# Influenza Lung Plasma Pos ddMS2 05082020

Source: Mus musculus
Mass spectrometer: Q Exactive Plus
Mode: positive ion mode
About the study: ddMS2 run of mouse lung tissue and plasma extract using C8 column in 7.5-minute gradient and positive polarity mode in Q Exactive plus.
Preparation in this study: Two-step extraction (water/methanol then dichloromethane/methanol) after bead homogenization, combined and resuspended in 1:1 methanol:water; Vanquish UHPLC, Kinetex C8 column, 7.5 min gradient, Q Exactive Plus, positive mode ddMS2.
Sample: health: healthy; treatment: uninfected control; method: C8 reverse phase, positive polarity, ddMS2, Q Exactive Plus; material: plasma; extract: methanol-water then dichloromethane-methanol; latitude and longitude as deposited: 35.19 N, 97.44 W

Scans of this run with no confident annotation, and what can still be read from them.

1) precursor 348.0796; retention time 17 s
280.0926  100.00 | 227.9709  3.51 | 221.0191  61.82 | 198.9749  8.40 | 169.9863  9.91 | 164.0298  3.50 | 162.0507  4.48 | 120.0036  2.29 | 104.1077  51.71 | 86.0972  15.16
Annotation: Fragments with one fitting formula: 104.1077 C5H14NO+, 86.0972 C5H12N+. Candidate ion formulas, none certain: C19H14N3O2S+, score 0.43. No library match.

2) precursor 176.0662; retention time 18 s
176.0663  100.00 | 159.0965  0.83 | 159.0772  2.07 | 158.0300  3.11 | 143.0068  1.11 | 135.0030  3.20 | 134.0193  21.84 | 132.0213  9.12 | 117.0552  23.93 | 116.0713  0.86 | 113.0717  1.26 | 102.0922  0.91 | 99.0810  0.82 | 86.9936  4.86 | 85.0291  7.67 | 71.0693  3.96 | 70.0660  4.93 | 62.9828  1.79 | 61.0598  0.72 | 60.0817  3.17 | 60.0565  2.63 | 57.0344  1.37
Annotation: Neutral losses: C3H6 to 134.0193. Fragments with one fitting formula: 113.0717 C5H9N2O+. No confident formula. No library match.

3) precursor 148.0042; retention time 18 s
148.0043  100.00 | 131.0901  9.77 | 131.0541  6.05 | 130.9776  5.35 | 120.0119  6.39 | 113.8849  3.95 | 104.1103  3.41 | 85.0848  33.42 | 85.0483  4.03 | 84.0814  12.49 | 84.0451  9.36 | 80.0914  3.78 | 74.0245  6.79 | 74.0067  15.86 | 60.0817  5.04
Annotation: The ion is C2H7NNaO3S+. Another ion of the same compound would help confirm this.

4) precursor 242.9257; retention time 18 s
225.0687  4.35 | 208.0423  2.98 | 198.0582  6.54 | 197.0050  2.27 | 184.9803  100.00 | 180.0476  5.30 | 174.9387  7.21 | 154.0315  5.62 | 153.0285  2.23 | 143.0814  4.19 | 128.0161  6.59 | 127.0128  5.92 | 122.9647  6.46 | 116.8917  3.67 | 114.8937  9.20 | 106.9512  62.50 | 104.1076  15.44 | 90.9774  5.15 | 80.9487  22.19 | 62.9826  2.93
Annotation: Likely inorganic or metal-containing ion. A better scan would help confirm this.

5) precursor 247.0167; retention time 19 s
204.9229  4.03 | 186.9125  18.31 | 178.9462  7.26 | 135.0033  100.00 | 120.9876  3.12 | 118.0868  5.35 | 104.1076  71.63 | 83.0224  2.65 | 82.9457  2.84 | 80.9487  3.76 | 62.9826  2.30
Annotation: No confident formula. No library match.

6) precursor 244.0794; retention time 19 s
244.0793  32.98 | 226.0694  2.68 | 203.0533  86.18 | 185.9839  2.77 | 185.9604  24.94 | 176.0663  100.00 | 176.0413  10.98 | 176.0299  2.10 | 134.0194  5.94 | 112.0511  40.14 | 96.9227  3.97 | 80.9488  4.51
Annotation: Ion formula probably C8H15NNaO6+. A better scan would help confirm this.

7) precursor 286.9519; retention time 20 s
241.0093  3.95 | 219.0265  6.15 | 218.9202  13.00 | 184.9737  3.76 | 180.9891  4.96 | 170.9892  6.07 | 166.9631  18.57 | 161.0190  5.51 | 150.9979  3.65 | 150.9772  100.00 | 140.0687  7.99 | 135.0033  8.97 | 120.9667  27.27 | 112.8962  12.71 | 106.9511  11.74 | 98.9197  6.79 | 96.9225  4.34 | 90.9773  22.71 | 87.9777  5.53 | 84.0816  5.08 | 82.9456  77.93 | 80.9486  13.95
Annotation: Likely inorganic or metal-containing ion.

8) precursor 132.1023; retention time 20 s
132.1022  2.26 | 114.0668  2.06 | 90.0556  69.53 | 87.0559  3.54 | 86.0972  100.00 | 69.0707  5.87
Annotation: [M+H]+ of C6H13NO2; a weak lead is Leucine, CC(C)CC(N)C(=O)O or something close to it.
Ranked candidates for C6H13NO2 [M+H]+: 55% Leucine, CC(C)CC(N)C(=O)O; 6% Isoleucine, CCC(C)C(N)C(=O)O; 39% not listed
Fragment ions: m/z 69.0707 C5H9+ (CH5NO2 lost); m/z 86.0972 C5H12N+ (CH2O2 lost); m/z 90.0556 C3H8NO2+ (C3H6 lost); m/z 132.1022 C6H14NO2+ precursor

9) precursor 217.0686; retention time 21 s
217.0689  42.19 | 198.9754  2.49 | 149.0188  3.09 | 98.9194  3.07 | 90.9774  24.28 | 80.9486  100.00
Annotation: Likely inorganic or metal-containing ion.

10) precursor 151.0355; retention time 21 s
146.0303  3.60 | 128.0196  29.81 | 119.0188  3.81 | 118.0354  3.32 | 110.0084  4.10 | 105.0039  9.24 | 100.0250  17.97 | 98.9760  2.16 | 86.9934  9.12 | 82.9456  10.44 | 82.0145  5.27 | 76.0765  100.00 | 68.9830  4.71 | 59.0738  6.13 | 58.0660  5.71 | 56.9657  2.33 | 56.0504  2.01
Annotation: Reads as magnesium adduct ion (MgC5H7N2O2+). A better scan would help confirm this.

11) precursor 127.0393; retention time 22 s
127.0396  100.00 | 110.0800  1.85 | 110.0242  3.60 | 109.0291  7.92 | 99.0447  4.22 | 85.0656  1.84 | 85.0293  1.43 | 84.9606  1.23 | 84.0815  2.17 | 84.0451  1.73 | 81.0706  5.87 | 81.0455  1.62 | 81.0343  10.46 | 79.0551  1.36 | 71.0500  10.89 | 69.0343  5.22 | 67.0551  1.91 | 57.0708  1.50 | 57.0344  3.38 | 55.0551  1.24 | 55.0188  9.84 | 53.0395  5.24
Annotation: Neutral losses: H2O to 109.0291, CO to 99.0447, CH2O2 to 81.0343, C2H2O3 to 53.0395. Fragments with one fitting formula: 109.0291 C6H5O2+, 99.0447 C5H7O2+, 85.0293 C4H5O2+, 81.0455 C4H5N2+, 81.0343 C5H5O+, 79.0551 C6H7+, 71.0500 C4H7O+, 69.0343 C4H5O+, 67.0551 C5H7+, 57.0344 C3H5O+, 55.0551 C4H7+, 55.0188 C3H3O+, 53.0395 C4H5+. No confident formula. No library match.

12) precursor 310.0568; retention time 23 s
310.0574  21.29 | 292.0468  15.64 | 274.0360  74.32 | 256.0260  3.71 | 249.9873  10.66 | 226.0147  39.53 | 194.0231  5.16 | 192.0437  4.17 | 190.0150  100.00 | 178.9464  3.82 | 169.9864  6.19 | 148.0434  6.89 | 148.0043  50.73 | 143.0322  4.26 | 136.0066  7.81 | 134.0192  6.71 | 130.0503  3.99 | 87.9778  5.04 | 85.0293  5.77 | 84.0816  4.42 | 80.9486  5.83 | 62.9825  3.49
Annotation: Likely formula C8H17NO8S ([M+Na]+, ion C8H17NNaO8S+).
Ranked candidates for C8H17NO8S [M+Na]+: 18% O=CC(NCCS(=O)(=O)O)C(O)C(O)C(O)CO (in silico); 82% not listed
Fragment ions: m/z 84.0816 C5H10N+; m/z 85.0293 C4H5O2+; m/z 136.0066 C3H6NO3S+; m/z 143.0322 C4H8NaO4+; m/z 148.0043 C2H7NNaO3S+; m/z 148.0434 C5H10NO2S+; m/z 190.0150 C4H9NNaO4S+; m/z 292.0468 C8H15NNaO7S+ (H2O lost); m/z 310.0574 C8H17NNaO8S+ precursor

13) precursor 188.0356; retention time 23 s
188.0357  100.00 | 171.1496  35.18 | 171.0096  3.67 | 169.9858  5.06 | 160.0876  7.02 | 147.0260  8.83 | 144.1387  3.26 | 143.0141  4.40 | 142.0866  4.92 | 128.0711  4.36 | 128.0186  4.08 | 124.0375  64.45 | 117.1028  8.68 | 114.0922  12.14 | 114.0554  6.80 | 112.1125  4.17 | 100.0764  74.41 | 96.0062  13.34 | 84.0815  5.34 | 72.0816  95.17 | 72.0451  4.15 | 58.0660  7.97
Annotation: Likely Methionine sulfoxide, C[S+]([O-])CCC(N)C(=O)O (C5H11NO3S, [M+Na]+).
Ranked candidates for C5H11NO3S [M+Na]+: 84% Methionine sulfoxide, C[S+]([O-])CCC(N)C(=O)O; 16% not listed
Fragment ions: m/z 58.0660 C3H8N+; m/z 72.0451 C3H6NO+; m/z 72.0816 C4H10N+; m/z 84.0815 C5H10N+; m/z 96.0062 C2H3NNaO2+ (C3H8OS lost); m/z 100.0764 C5H10NO+ (HNaO2S lost); m/z 114.0554 C5H8NO2+ (H3NaOS lost); m/z 124.0375 C4H7NNaO2+ (CH4OS lost); m/z 143.0141 C4H8NaO2S+ (CH3NO lost); m/z 188.0357 C5H11NNaO3S+ precursor

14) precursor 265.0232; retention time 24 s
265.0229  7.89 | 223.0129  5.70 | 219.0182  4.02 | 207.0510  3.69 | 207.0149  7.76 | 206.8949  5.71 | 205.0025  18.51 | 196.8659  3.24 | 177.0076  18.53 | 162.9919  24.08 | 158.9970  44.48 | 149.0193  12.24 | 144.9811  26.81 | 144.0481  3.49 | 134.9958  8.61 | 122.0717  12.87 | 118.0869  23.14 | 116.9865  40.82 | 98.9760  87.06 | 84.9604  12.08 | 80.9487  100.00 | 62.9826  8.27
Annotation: Neutral losses: C2H4O2 to 205.0025, C6H12O6 to 84.9604. No confident formula. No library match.

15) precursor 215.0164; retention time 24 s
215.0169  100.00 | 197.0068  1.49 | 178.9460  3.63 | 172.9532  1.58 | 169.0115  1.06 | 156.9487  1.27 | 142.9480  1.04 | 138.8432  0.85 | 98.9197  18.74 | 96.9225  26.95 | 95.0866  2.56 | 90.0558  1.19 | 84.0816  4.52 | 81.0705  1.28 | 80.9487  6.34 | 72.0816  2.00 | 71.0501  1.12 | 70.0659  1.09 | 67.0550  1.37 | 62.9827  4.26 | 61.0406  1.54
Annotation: Likely inorganic or metal-containing ion.

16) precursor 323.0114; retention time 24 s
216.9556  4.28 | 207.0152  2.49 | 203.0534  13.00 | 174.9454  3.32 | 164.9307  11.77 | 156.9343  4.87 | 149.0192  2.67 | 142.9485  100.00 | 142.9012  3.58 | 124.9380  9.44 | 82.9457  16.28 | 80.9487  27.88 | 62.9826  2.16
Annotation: Likely inorganic or metal-containing ion.

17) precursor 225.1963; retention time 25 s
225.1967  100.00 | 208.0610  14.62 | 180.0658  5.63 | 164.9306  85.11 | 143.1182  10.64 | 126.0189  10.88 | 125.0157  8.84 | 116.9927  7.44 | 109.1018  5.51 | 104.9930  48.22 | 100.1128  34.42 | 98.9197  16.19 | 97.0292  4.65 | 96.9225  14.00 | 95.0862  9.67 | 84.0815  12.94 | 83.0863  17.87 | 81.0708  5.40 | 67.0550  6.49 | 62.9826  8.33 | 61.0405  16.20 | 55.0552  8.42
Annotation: Ion formula probably C13H25N2O+. A better scan would help confirm this.

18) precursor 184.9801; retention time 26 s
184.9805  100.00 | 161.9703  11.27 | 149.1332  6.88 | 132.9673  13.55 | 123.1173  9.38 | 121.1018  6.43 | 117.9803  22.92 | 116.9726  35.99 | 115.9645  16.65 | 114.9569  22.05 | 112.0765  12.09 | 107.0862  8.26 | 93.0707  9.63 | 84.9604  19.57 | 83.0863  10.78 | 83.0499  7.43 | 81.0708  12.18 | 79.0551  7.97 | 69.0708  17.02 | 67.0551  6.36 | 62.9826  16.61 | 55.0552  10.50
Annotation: Likely inorganic or metal-containing ion. A better scan would help confirm this.

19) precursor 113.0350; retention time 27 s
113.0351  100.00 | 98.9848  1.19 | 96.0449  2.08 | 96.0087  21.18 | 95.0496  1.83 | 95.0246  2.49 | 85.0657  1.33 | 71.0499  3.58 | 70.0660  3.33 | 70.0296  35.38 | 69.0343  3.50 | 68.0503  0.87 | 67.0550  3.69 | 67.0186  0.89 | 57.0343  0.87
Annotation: Likely Uracil, O=c1cc[nH]c(=O)[nH]1 (C4H4N2O2, [M+H]+). Class: Diazines.
Ranked candidates for C4H4N2O2 [M+H]+: 79% Uracil, O=c1cc[nH]c(=O)[nH]1; 21% not listed
Fragment ions: m/z 70.0296 C3H4NO+ (HNCO lost); m/z 95.0246 C4H3N2O+ (H2O lost); m/z 96.0087 C4H2NO2+ (NH3 lost); m/z 113.0351 C4H5N2O2+ precursor

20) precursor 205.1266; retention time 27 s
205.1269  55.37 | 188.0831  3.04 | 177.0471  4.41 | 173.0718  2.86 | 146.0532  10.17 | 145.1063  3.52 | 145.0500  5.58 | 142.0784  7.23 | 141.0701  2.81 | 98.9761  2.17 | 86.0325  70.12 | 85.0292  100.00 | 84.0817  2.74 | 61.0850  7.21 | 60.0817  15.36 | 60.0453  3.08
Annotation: The ion is C9H18NO4+. The selected precursor is its M+1 isotope peak.

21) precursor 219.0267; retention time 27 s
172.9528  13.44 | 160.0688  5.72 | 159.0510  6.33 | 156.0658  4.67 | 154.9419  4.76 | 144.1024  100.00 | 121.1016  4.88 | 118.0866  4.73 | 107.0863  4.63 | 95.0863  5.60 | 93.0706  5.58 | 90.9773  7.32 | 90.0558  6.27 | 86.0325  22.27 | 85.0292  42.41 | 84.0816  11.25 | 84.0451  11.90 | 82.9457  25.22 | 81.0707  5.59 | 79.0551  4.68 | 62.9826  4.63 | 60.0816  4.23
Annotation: Fragments with one fitting formula: 90.0558 C3H8NO2+, 85.0292 C4H5O2+, 84.0451 C4H6NO+. No confident formula. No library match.

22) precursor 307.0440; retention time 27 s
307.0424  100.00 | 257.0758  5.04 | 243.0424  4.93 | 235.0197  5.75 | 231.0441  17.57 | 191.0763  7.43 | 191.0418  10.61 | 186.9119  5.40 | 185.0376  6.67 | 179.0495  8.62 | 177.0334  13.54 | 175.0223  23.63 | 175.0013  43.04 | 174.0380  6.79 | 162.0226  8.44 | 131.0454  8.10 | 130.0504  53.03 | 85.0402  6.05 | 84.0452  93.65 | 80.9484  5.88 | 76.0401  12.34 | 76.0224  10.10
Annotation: Fragments with one fitting formula: 130.0504 C5H8NO3+, 85.0402 C3H5N2O+, 84.0452 C4H6NO+, 76.0401 C2H6NO2+. Candidate ion formulas, none certain: C8H12N4O7P+, score 0.25. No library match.
